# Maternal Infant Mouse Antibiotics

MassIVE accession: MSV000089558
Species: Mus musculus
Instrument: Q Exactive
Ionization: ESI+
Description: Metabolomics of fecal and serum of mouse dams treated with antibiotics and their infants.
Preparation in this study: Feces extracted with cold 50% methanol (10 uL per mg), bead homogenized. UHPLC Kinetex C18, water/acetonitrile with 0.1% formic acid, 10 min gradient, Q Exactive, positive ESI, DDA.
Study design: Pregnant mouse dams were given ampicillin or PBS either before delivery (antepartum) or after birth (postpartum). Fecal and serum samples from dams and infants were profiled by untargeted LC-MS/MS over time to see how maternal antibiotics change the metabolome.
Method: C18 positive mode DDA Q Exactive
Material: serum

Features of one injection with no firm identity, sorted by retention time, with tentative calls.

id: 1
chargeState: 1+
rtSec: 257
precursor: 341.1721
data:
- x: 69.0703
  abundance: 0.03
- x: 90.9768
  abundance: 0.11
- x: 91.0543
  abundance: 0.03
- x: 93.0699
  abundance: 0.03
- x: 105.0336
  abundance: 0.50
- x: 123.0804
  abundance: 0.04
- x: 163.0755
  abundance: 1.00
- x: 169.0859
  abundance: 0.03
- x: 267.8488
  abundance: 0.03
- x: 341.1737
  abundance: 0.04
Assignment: Tentative formulas, best first: C14H30O7P+ (67% of fragment height); C16H25N2O6+ (67% of fragment height).

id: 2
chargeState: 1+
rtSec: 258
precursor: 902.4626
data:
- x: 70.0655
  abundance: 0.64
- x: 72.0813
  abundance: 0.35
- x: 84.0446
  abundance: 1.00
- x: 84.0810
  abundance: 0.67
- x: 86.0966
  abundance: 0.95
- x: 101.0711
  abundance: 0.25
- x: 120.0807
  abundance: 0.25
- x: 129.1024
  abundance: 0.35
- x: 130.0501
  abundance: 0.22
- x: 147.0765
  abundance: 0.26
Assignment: Small ions: 147.0765 C5H11N2O3+, 130.0501 C5H8NO3+, 129.1024 C6H13N2O+, 120.0807 C8H10N+, 101.0711 C4H9N2O+, 86.0966 C5H12N+, 84.0810 C5H10N+, 84.0446 C4H6NO+, 72.0813 C4H10N+, 70.0655 C4H8N+.

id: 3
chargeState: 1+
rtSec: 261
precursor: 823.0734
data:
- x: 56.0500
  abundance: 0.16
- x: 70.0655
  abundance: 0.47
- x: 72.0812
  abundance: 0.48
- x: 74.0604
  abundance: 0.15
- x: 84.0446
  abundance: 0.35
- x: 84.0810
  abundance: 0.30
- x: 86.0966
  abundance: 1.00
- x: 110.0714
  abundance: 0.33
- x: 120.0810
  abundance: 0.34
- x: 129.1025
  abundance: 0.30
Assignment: Small ions: 129.1025 C6H13N2O+, 120.0810 C8H10N+, 110.0714 C5H8N3+, 86.0966 C5H12N+, 84.0810 C5H10N+, 84.0446 C4H6NO+, 74.0604 C3H8NO+, 72.0812 C4H10N+, 70.0655 C4H8N+.

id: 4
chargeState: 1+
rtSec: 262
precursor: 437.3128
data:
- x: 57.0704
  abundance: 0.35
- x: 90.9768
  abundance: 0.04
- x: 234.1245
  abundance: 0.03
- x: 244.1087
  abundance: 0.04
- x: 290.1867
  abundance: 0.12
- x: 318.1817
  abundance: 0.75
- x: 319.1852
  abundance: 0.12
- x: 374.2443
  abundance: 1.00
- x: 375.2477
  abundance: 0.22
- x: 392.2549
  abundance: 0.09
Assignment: The ion is C23H41N4O4+. This scan alone may not settle the call.
Peak formulas, by exact mass: 392.2549: C21H34N3O4+ (C2H7N lost); 374.2443: C21H32N3O3+ (C2H9NO lost); 290.1867: C16H24N3O2+; 57.0704: C4H9+

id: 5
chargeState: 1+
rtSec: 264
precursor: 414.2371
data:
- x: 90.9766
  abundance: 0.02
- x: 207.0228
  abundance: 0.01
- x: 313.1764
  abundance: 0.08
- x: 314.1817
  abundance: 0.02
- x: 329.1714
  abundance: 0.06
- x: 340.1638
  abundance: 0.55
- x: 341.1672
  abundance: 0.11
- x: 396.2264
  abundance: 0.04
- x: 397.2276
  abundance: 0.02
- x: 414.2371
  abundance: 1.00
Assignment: C21H33N3NaO4+; most likely C21H33N3O4 as [M+Na]+. No structure assigned. Another ion of the same compound would help confirm this.
Peak formulas, by exact mass: 414.2371: C21H33N3NaO4+ precursor; 396.2264: C21H31N3NaO3+ (H2O lost); 340.1638: C17H23N3NaO3+ (C4H10O lost); 329.1714: C16H24N3NaO3+•; 313.1764: C16H24N3NaO2+•

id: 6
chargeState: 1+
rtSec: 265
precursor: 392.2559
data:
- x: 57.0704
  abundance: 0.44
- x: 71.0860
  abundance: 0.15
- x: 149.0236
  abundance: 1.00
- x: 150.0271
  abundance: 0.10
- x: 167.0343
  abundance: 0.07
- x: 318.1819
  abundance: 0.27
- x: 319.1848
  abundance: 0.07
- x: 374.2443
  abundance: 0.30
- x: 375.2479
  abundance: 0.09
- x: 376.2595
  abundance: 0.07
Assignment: C21H34N3O4+; most likely C21H33N3O4 as [M+H]+. No structure assigned.
Possible structures for C21H33N3O4 [M+H]+ (probability): CC(C)(C)C(=O)Nc1cc(NC(=O)C(C)(C)C)c(O)c(NC(=O)C(C)(C)C)c1 (in silico): 19%; not listed: 81%
Peak formulas, by exact mass: 374.2443: C21H32N3O3+ (H2O lost); 318.1819: C17H24N3O3+ (C4H10O lost); 167.0343: C8H7O4+; 149.0236: C8H5O3+; 71.0860: C5H11+; 57.0704: C4H9+

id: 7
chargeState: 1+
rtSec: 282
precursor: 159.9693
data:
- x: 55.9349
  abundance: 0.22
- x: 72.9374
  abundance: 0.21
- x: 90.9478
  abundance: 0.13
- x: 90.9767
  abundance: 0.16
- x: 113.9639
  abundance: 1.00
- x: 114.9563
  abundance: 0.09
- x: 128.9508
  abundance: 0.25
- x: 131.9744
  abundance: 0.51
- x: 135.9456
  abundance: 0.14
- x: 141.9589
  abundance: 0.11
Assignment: Likely inorganic or metal-containing ion.

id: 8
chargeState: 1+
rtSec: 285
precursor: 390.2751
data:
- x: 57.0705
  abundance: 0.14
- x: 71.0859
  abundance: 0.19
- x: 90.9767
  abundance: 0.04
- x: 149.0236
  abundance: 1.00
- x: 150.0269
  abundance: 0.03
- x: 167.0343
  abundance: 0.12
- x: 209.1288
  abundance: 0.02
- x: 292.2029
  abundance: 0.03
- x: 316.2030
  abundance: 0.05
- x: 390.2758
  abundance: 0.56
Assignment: Ion formula probably C22H36N3O3+. Another ion of the same compound would help confirm this.
Peak formulas, by exact mass: 390.2758: C22H36N3O3+ precursor; 316.2030: C18H26N3O2+ (C4H10O lost); 149.0236: C8H5O3+; 71.0859: C5H11+; 57.0705: C4H9+

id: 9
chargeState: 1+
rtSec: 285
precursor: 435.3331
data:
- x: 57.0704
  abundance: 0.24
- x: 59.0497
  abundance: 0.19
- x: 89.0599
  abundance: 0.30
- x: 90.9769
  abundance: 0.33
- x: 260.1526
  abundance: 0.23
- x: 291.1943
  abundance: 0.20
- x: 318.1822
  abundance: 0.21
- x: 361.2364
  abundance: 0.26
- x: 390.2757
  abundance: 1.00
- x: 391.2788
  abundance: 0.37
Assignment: Losses from the precursor: C2H7N to 390.2757. Small ions: 89.0599 C4H9O2+, 57.0704 C4H9+.

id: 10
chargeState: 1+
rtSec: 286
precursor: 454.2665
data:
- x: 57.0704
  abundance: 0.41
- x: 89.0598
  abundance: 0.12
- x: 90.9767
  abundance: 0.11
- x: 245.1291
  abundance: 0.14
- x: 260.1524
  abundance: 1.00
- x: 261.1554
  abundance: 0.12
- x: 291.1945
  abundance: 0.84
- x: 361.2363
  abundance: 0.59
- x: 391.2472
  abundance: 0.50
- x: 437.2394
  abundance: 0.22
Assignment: Losses from the precursor: NH3 to 437.2394. Small ions: 89.0598 C4H9O2+, 57.0704 C4H9+.

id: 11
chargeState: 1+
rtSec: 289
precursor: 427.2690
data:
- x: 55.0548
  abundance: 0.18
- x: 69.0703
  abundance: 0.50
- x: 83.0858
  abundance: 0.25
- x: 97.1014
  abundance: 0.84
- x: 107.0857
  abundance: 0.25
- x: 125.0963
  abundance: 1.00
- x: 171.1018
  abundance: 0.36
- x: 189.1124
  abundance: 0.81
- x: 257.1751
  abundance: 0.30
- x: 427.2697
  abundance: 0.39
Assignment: Ion formula probably C23H39O7+.
Peak formulas, by exact mass: 427.2697: C23H39O7+ precursor; 257.1751: C14H25O4+; 189.1124: C9H17O4+; 171.1018: C9H15O3+; 125.0963: C8H13O+; 107.0857: C8H11+; 97.1014: C7H13+; 83.0858: C6H11+; 69.0703: C5H9+; 55.0548: C4H7+

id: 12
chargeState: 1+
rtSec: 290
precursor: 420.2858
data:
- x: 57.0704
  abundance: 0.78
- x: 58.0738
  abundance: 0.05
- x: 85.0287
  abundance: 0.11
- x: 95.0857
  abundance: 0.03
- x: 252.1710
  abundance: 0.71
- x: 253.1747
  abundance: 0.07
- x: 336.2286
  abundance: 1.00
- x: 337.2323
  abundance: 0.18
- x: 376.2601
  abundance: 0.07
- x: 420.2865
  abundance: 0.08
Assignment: C23H38N3O4+; most likely C23H37N3O4 as [M+H]+. No structure assigned.
Possible structures for C23H37N3O4 [M+H]+ (probability): CCOc1c(NC(=O)C(C)(C)C)cc(NC(=O)C(C)(C)C)cc1NC(=O)C(C)(C)C (in silico): 10%; not listed: 90%
Peak formulas, by exact mass: 420.2865: C23H38N3O4+ precursor; 376.2601: C21H34N3O3+ (C2H4O lost); 336.2286: C18H30N3O3+ (C5H8O lost); 252.1710: C13H22N3O2+; 85.0287: C4H5O2+; 57.0704: C4H9+

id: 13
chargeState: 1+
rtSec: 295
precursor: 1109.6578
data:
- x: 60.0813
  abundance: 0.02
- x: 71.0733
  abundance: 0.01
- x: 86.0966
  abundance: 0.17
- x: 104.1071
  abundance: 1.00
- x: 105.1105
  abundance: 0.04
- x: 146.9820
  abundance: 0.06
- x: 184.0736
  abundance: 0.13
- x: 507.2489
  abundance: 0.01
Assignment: Ion formula probably C56H100N2NaO14P2+.
Peak formulas, by exact mass: 146.9820: C2H5NaO4P+; 104.1071: C5H14NO+; 86.0966: C5H12N+

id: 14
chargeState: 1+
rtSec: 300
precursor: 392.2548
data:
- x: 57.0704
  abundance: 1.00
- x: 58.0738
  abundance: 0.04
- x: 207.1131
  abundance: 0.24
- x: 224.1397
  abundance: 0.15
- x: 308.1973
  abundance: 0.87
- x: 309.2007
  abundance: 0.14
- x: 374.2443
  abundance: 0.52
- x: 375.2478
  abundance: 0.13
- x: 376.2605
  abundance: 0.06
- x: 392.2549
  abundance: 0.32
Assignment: C21H34N3O4+; most likely C21H33N3O4 as [M+H]+. No structure assigned.
Possible structures for C21H33N3O4 [M+H]+ (probability): CC(C)(C)C(=O)Nc1cc(NC(=O)C(C)(C)C)c(O)c(NC(=O)C(C)(C)C)c1 (in silico): 19%; not listed: 81%
Peak formulas, by exact mass: 392.2549: C21H34N3O4+ precursor; 374.2443: C21H32N3O3+ (H2O lost); 308.1973: C16H26N3O3+ (C5H8O lost); 224.1397: C11H18N3O2+; 207.1131: C11H15N2O2+; 57.0704: C4H9+

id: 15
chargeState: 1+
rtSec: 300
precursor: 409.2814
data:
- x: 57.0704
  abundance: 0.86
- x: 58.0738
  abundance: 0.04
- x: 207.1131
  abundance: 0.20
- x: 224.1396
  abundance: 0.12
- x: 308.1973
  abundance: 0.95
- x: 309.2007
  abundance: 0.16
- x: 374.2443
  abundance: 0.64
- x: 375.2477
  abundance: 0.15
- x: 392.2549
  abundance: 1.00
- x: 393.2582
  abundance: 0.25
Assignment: Ion formula probably C21H37N4O4+.
Peak formulas, by exact mass: 392.2549: C21H34N3O4+ (NH3 lost); 374.2443: C21H32N3O3+ (H2O + NH3 lost); 308.1973: C16H26N3O3+; 224.1396: C11H18N3O2+; 207.1131: C11H15N2O2+; 57.0704: C4H9+

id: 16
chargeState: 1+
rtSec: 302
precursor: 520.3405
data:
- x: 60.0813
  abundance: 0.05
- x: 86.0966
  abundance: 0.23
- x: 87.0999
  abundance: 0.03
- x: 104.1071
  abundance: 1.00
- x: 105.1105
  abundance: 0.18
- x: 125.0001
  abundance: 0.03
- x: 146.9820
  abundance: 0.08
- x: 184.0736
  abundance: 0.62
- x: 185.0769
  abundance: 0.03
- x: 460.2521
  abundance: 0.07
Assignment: Tentatively the lipid LPC 18:2 (C26H50NO7P, [M+H]+).
Peak formulas, by exact mass: 184.0736: C5H15NO4P+; 104.1071: C5H14NO+; 86.0966: C5H12N+; 60.0813: C3H10N+

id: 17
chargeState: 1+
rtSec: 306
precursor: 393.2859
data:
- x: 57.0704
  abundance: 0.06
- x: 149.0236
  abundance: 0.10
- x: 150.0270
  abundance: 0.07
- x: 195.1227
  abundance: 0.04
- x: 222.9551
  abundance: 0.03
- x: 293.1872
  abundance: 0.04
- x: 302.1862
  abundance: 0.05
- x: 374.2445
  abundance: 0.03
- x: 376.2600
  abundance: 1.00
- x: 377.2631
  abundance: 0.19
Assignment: Tentative formulas, best first: C21H37N4O3+ (36% of fragment height). Top candidate: [M+H]+ of C21H36N4O3. If C21H37N4O3+: fragments: 376.2600 C21H34N3O3+, 149.0236 C8H5O3+, 57.0704 C4H9+. Losses from the precursor: NH3 to 376.2600.

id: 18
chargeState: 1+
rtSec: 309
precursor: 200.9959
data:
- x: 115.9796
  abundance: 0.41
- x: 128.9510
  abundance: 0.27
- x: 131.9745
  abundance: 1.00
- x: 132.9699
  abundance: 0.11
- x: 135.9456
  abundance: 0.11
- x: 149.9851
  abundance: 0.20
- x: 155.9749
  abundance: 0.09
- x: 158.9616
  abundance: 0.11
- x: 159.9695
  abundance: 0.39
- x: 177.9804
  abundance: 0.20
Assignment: Likely inorganic or metal-containing ion.

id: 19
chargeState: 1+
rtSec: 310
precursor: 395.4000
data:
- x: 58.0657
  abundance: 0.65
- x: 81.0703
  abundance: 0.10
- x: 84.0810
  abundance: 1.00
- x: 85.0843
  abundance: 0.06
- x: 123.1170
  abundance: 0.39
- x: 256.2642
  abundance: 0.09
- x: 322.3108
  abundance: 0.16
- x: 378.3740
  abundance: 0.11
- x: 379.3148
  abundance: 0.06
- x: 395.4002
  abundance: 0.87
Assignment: [M+H]+ of C25H50N2O; probably N-(2,2,6,6-tetramethylpiperidin-4-yl)hexadecanamide, CCCCCCCCCCCCCCCC(=O)NC1CC(C)(C)NC(C)(C)C1 or a near isomer.
Possible structures for C25H50N2O [M+H]+ (probability): N-(2,2,6,6-tetramethylpiperidin-4-yl)hexadecanamide, CCCCCCCCCCCCCCCC(=O)NC1CC(C)(C)NC(C)(C)C1: 70%; not listed: 30%
Peak formulas, by exact mass: 395.4002: C25H51N2O+ precursor; 378.3740: C25H48NO+ (NH3 lost); 322.3108: C21H40NO+ (C4H11N lost); 256.2642: C16H34NO+; 123.1170: C9H15+; 84.0810: C5H10N+; 81.0703: C6H9+; 58.0657: C3H8N+

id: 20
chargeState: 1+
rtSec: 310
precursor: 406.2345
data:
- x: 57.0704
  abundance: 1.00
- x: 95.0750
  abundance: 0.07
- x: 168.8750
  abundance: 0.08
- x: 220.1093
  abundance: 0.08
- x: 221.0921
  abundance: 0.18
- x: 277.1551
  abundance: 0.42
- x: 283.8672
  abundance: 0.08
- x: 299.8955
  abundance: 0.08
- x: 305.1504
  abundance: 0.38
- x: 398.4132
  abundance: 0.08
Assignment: Ion formula probably C21H32N3O5+.
Peak formulas, by exact mass: 305.1504: C16H21N2O4+; 277.1551: C15H21N2O3+; 221.0921: C11H13N2O3+; 57.0704: C4H9+

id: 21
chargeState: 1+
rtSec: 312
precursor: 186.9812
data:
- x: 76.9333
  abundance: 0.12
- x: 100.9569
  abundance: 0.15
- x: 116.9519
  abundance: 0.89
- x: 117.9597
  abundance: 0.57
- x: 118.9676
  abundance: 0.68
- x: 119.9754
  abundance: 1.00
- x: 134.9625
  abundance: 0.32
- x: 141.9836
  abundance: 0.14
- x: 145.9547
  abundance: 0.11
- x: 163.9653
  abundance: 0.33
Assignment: Likely inorganic or metal-containing ion.

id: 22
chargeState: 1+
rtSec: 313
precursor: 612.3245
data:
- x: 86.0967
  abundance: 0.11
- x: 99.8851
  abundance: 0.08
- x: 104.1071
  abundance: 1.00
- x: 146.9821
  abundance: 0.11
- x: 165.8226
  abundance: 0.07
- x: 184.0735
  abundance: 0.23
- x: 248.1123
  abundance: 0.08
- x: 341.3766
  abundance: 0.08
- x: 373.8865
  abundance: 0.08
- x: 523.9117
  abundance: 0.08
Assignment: Small ions: 104.1071 C5H14NO+, 86.0967 C5H12N+.

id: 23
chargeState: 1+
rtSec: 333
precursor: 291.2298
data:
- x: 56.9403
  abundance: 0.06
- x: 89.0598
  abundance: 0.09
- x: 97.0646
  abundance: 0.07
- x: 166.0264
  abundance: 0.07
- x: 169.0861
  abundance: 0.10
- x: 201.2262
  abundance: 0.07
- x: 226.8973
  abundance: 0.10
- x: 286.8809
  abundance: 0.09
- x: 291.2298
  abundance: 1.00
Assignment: The ion is C17H32NaO2+. Another ion of the same compound would help confirm this.

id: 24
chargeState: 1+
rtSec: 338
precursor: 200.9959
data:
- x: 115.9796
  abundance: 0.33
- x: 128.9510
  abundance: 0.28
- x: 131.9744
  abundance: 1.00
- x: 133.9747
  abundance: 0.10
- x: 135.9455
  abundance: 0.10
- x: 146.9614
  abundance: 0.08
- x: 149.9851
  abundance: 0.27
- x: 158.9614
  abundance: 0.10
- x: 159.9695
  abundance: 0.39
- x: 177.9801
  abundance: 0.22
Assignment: Likely inorganic or metal-containing ion.

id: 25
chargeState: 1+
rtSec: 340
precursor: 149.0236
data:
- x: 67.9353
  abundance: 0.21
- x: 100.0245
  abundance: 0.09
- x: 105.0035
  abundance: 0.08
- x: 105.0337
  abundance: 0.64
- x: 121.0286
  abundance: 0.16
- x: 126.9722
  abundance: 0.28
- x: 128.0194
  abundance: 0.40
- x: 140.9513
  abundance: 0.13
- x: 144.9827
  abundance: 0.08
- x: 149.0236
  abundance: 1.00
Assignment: Ion formula probably C8H5O3+.

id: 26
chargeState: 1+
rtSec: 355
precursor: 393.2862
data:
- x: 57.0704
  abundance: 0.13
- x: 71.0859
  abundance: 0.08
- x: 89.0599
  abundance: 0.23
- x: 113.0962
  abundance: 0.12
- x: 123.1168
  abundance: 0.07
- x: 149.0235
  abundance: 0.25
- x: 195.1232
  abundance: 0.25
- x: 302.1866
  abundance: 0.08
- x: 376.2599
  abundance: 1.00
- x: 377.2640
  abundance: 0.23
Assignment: Ion formula probably C21H37N4O3+.
Possible structures for C21H33N3O3 [M+NH4]+ (probability): CC(C)(C)C(=O)Nc1cc(NC(=O)C(C)(C)C)cc(NC(=O)C(C)(C)C)c1: 25%; not listed: 75%
Peak formulas, by exact mass: 376.2599: C21H34N3O3+ (NH3 lost); 149.0235: C8H5O3+; 123.1168: C9H15+; 113.0962: C7H13O+; 71.0859: C5H11+; 57.0704: C4H9+

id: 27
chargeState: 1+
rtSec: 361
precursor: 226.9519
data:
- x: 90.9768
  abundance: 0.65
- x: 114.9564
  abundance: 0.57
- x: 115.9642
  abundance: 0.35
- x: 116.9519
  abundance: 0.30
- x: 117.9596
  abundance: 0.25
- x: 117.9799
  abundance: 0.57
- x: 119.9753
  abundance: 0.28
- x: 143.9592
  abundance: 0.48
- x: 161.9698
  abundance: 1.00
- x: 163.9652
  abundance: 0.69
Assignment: Likely inorganic or metal-containing ion.

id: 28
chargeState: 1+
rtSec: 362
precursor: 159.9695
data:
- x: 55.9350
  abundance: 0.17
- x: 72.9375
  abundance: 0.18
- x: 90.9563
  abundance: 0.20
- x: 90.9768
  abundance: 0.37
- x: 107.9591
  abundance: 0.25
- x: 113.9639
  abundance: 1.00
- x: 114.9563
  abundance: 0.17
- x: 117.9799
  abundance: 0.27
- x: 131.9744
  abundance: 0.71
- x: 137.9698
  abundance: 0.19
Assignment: Likely inorganic or metal-containing ion. This scan alone may not settle the call.

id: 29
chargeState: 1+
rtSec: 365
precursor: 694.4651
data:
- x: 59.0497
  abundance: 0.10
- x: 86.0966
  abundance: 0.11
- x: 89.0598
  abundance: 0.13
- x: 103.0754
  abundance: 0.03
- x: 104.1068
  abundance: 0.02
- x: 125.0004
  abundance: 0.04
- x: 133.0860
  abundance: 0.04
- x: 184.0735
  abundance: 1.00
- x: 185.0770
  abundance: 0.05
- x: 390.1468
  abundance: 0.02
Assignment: Probably PC 27:1;O2, C35H69NO10P, as [M]+.
Peak formulas, by exact mass: 184.0735: C5H15NO4P+; 86.0966: C5H12N+; 59.0497: C3H7O+

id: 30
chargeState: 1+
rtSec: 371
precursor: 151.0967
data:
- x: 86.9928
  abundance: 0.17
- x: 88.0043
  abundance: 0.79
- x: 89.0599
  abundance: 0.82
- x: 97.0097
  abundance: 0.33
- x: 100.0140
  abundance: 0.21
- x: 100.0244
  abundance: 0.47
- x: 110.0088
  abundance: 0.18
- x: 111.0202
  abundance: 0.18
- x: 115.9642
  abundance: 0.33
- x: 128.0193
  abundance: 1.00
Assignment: The ion is C6H15O4+. Some main peaks are unassigned, so the spectrum may be mixed.

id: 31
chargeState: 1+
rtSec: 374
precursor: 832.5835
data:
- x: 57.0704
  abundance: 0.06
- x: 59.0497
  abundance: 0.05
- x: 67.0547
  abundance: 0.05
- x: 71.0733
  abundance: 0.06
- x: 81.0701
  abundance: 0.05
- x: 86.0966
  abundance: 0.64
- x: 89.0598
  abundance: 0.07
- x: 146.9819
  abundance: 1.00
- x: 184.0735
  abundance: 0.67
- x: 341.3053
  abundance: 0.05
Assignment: Tentatively the lipid PC 38:4 (C46H84NO8P, [M+Na]+).
Peak formulas, by exact mass: 341.3053: C21H41O3+; 146.9819: C2H5NaO4P+; 86.0966: C5H12N+; 81.0701: C6H9+; 67.0547: C5H7+; 59.0497: C3H7O+; 57.0704: C4H9+

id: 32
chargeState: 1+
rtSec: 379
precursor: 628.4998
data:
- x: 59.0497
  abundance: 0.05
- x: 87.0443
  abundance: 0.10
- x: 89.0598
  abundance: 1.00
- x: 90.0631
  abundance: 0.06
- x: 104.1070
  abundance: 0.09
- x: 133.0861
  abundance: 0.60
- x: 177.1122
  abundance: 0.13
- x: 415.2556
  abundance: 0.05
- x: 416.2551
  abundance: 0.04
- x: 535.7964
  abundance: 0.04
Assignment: Tentatively CCCCCCCCCCCCCCOCCOCCOCCOCCOCCOCCOCCOCCOCCO or a related isomer (C32H66O10, [M+NH4]+). Likely class: Organooxygen compounds.
Possible structures for C32H66O10 [M+NH4]+ (probability): CCCCCCCCCCCCCCOCCOCCOCCOCCOCCOCCOCCOCCOCCO: 63%; not listed: 37%
Peak formulas, by exact mass: 415.2556: C18H39O10+; 177.1122: C8H17O4+; 133.0861: C6H13O3+; 89.0598: C4H9O2+; 87.0443: C4H7O2+; 59.0497: C3H7O+

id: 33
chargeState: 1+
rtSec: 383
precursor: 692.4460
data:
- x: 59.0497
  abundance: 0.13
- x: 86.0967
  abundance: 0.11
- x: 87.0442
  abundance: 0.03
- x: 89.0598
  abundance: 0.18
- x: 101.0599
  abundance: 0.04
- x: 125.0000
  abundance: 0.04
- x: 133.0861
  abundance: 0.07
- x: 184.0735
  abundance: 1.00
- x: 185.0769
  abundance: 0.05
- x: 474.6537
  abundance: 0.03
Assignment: Tentative formulas, best first: C35H63N3NaO9+ (78% of fragment height). Small ions: 133.0861 C6H13O3+, 89.0598 C4H9O2+, 86.0967 C5H12N+, 59.0497 C3H7O+.

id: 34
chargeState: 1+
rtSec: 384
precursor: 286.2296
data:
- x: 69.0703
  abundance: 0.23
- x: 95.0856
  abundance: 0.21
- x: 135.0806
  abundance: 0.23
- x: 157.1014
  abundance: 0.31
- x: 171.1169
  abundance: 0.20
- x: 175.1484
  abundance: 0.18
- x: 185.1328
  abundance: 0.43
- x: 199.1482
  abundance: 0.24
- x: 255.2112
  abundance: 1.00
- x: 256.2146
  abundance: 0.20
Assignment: Small ions: 171.1169 C13H15+, 157.1014 C12H13+, 95.0856 C7H11+, 69.0703 C5H9+.
